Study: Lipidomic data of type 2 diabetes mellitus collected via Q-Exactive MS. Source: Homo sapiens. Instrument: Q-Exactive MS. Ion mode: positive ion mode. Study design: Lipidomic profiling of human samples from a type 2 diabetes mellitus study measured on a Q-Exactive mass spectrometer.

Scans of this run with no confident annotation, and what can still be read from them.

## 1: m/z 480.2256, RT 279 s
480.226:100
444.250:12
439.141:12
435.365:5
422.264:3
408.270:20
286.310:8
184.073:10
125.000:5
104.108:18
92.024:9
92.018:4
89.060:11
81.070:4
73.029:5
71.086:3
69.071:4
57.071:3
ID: Neutral losses: HCl to 444.250. Fragments with one fitting formula: 104.108 C5H14NO+, 89.060 C4H9O2+, 81.070 C6H9+, 71.086 C5H11+, 69.071 C5H9+. Often a marker: 104.108 (choline), 89.060 (polyethylene glycol unit); isomers are possible. Formula: undetermined. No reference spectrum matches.

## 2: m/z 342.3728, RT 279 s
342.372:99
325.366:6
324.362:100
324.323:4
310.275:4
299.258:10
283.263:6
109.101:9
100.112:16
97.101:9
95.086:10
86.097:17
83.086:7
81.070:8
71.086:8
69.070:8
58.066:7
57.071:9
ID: Ion formula C22H48NO+; adduct and structure open.

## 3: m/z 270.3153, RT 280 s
270.315:100 (C18H40N+ precursor)
227.256:1
226.252:4
109.102:1
97.102:2 (C7H13+)
95.086:2
92.022:4
85.101:6 (C6H13+)
83.086:2 (C6H11+)
81.070:1
76.076:13
71.086:13 (C5H11+)
69.071:1 (C5H9+)
67.055:1
67.022:1
60.059:1
57.071:13 (C4H9+)
ID: Ion formula C18H40N+; adduct and structure open. Class: Organonitrogen compounds.

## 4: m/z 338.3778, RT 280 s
338.378:100 (C23H48N+ precursor)
320.331:9
256.299:36
149.132:3
123.024:2
112.062:3
109.101:2 (C8H13+)
97.102:7 (C7H13+)
95.086:8 (C7H11+)
92.022:10
85.102:3 (C6H13+)
83.086:13 (C6H11+)
81.070:5 (C6H9+)
71.086:6 (C5H11+)
69.071:10 (C5H9+)
67.055:3 (C5H7+)
57.071:5 (C4H9+)
55.055:6 (C4H7+)
ID: Best ion formula, uncertain: C23H48N+.

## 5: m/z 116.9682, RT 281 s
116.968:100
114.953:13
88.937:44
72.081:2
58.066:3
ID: Likely inorganic or metal-containing ion.

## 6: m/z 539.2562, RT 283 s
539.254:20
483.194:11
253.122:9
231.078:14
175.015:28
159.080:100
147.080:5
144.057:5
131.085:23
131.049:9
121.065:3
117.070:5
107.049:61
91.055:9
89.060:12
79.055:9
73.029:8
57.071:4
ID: Neutral losses: C4H8 to 483.194. Fragments with one fitting formula: 147.080 C10H11O+, 131.085 C10H11+, 131.049 C9H7O+, 117.070 C9H9+, 107.049 C7H7O+, 91.055 C7H7+, 89.060 C4H9O2+, 79.055 C6H7+, 73.029 C3H5O2+. Formula: undetermined. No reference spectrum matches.

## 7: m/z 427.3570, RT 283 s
427.357:27 (C29H47O2+ precursor)
205.122:13 (C13H17O2+)
203.106:6 (C13H15O2+)
191.106:8 (C12H15O2+)
177.091:6 (C11H13O2+)
166.094:5
165.091:100 (C10H13O2+)
163.111:7 (C11H15O+)
149.096:9 (C10H13O+)
137.096:4
109.101:5 (C8H13+)
97.102:6 (C7H13+)
95.086:5 (C7H11+)
83.086:14 (C6H11+)
81.070:7 (C6H9+)
69.071:28 (C5H9+)
57.071:5 (C4H9+)
55.055:4
ID: [M+H]+ of C29H46O2; a weak lead is CC(C)=CCCC(C)=CCCC(C)CCCC1(C)CCc2c(C)c(O)c(C)c(C)c2O1 or something close to it. Class: Prenol lipids.
Possible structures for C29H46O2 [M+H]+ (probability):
  CC(C)=CCCC(C)=CCCC(C)CCCC1(C)CCc2c(C)c(O)c(C)c(C)c2O1 0.42
  something else 0.58

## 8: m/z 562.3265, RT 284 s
562.326:100 (C26H54KNO7P+ precursor)
504.258:6
503.254:41 (C23H45KO7P+ loss of C3H9N)
341.306:6 (C21H41O3+)
310.006:2
291.066:1
241.045:2
195.037:1
162.955:26 (C2H5KO4P+)
104.107:5 (C5H14NO+)
100.112:12 (C6H14N+)
92.023:3
92.018:2
86.097:44 (C5H12N+)
83.086:2
71.074:2
57.071:2
ID: Likely the lipid LPC 18:0 (C26H54NO7P, [M+K]+).
